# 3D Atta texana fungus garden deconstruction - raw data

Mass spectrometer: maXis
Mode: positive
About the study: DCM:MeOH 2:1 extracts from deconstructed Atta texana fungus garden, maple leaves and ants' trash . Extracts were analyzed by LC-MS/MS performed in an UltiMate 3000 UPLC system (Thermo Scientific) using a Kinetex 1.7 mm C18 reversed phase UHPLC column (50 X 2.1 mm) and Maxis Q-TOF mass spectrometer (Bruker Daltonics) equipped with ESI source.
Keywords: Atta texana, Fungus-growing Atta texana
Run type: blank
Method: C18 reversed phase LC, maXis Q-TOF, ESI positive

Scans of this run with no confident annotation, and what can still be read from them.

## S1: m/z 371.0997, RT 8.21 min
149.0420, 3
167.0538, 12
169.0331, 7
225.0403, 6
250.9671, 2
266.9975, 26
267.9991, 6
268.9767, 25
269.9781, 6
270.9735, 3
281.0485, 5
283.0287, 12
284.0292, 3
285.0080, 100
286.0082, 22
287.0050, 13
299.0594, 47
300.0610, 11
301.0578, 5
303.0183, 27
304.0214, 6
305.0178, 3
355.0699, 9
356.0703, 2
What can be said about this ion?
Likely siloxane background ion.

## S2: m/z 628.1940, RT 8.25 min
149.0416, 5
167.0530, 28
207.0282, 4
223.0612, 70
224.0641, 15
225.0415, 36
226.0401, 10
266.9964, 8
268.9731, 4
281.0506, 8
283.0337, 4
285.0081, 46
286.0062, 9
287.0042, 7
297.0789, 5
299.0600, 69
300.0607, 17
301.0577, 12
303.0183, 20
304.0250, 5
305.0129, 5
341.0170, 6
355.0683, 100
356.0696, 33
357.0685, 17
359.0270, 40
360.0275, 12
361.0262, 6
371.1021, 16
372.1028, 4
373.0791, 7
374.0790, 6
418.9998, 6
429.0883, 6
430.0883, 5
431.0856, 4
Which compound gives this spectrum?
Likely siloxane background ion.

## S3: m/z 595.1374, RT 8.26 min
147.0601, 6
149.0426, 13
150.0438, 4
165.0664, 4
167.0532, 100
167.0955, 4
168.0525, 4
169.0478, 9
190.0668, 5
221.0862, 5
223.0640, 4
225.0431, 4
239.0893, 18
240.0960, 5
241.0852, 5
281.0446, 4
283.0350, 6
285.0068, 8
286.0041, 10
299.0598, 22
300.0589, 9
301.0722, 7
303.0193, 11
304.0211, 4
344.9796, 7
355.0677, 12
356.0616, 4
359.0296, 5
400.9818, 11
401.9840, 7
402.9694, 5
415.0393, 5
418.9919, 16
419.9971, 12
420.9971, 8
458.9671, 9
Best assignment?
Likely siloxane background ion. A better scan would help confirm this.

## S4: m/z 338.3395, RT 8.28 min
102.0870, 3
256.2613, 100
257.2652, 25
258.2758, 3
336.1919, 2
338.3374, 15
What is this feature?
Ion formula C22H44NO+; adduct and structure open. A better scan would help confirm this.

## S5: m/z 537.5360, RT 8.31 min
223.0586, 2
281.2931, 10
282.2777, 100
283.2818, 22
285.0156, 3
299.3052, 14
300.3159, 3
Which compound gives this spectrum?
C34H69N2O2+; most likely C34H68N2O2 as [M+H]+. No structure assigned. A better scan would help confirm this.
Chance of each structure for C34H68N2O2 [M+H]+: N-[2-(hexadecanoylamino)ethyl]hexadecanamide, CCCCCCCCCCCCCCCC(=O)NCCNC(=O)CCCCCCCCCCCCCCC (28%) | 2-hexyl-N-[2-(2-hexyldecanoylamino)ethyl]decanamide, CCCCCCCCC(CCCCCC)C(=O)NCCNC(=O)C(CCCCCC)CCCCCCCC (3%) | something else (69%)
Fragment ions: 299.3052: C18H39N2O+ | 282.2777: C18H36NO+

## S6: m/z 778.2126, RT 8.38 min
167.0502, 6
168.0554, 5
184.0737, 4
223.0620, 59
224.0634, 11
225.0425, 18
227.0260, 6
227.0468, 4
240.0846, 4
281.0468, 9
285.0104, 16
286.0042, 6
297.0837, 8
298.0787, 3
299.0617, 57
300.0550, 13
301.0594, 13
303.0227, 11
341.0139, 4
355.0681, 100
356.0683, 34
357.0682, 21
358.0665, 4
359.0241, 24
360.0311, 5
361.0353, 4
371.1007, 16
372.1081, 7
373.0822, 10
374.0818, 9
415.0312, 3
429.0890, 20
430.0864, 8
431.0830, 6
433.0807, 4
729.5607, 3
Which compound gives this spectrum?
Likely siloxane background ion.

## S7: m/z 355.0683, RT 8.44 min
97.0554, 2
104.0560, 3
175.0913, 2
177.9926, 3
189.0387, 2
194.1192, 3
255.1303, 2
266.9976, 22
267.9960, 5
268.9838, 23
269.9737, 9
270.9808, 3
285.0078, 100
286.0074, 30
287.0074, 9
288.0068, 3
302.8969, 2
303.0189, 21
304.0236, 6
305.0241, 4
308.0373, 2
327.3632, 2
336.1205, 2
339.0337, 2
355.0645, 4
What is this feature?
Likely siloxane background ion.

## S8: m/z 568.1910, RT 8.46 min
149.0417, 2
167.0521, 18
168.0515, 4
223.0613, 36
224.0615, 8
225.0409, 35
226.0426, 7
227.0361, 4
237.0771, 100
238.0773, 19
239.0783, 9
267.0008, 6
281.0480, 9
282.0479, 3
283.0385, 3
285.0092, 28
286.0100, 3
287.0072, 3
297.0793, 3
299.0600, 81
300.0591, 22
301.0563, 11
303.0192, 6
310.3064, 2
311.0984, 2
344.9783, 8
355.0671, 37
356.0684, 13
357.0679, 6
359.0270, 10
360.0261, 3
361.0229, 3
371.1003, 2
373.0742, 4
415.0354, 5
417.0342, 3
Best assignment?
Likely siloxane background ion.

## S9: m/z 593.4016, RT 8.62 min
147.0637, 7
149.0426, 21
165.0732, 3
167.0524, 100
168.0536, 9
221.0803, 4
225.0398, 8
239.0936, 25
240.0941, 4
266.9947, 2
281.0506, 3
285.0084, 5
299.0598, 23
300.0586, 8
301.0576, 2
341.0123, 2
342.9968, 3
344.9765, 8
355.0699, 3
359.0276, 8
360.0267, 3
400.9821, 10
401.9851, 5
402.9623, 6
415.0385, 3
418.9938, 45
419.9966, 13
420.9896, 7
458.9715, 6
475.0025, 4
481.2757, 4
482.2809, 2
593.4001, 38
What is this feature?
Likely siloxane background ion.

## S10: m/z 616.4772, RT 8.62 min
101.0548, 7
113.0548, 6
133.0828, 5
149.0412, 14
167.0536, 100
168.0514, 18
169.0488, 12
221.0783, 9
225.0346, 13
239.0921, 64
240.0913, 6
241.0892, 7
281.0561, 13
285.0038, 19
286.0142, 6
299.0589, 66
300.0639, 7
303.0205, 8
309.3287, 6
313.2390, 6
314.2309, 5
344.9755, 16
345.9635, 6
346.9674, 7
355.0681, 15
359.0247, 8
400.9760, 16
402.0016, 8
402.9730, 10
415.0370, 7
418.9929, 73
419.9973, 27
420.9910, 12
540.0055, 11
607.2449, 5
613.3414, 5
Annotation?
Likely siloxane background ion.

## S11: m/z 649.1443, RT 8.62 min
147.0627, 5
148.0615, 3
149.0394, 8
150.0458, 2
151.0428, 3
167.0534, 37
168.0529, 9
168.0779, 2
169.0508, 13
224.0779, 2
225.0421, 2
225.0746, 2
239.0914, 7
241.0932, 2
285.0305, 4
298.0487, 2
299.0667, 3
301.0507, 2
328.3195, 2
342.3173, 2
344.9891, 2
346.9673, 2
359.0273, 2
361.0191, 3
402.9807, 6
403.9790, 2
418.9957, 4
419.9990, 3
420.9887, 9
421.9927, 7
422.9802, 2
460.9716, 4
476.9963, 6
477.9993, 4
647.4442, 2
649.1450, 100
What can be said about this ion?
Likely siloxane background ion. A better scan would help confirm this.

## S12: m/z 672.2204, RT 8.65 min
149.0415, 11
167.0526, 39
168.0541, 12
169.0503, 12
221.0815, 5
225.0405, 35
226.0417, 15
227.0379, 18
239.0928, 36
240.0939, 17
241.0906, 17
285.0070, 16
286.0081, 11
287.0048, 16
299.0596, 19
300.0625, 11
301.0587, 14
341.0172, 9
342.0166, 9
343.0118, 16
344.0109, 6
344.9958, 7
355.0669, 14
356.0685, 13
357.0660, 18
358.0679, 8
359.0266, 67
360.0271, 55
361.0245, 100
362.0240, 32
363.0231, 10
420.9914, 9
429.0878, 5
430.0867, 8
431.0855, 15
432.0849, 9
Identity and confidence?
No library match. No formula scored well.

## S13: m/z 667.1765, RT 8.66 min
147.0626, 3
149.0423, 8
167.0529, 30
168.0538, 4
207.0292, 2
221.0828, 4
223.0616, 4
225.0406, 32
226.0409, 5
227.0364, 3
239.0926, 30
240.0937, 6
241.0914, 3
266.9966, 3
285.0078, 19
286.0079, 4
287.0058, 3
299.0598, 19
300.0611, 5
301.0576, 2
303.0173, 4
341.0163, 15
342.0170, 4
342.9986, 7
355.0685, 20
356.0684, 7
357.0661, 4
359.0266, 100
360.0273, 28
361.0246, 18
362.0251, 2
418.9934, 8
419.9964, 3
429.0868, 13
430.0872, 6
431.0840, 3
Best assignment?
Likely siloxane background ion.

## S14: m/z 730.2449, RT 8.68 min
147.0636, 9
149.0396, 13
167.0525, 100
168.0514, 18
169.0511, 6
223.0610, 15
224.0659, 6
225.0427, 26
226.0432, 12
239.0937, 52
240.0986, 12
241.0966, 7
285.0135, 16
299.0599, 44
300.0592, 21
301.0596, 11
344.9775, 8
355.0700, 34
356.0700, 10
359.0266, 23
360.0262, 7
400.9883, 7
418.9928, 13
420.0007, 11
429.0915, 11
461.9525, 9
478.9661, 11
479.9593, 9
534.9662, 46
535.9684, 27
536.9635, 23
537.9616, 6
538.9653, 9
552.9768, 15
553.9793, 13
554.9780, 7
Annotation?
Likely siloxane background ion.

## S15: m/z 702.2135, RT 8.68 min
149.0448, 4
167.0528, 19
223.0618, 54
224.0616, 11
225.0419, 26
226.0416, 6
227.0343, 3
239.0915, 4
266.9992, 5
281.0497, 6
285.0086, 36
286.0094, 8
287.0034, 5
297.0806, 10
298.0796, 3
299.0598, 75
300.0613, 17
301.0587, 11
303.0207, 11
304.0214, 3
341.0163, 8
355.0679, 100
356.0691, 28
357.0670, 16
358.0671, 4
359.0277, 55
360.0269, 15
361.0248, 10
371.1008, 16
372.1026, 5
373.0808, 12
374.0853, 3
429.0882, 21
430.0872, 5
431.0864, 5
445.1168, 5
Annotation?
Likely siloxane background ion.

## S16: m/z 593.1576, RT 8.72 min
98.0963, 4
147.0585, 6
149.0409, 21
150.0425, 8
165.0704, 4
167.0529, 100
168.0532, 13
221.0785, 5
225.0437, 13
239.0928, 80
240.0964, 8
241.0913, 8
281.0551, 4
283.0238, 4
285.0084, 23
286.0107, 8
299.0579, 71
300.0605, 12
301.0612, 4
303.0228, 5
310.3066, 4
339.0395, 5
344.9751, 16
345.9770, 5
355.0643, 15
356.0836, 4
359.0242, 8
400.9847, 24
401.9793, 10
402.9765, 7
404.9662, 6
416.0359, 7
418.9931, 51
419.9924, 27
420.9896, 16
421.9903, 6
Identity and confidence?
Likely siloxane background ion. A better scan would help confirm this.
